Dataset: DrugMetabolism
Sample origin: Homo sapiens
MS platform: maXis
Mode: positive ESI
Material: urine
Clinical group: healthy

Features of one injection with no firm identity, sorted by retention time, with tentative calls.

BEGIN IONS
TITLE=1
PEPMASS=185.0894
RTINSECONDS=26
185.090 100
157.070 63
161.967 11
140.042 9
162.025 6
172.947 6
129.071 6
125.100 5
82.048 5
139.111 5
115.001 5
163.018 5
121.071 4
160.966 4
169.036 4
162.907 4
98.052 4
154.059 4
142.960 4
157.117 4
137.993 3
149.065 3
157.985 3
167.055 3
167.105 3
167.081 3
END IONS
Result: Tentative composition C6H14N2NaO3+. Another ion of the same compound would help confirm this. (p = 0.82)

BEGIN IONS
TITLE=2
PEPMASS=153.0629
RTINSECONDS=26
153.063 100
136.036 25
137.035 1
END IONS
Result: Tentative composition C5H10N2NaO2+. A better scan would help confirm this. (p = 0.79).
Assigned peaks: m/z 136.036 C5H7NNaO2+; m/z 153.063 C5H10N2NaO2+ (precursor)

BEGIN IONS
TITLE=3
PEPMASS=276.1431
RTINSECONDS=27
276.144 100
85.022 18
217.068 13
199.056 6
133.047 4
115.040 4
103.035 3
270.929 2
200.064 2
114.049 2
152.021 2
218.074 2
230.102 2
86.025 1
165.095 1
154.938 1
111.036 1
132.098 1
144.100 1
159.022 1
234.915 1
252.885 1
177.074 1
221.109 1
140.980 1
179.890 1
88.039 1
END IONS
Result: Tentative composition C12H22NO6+.
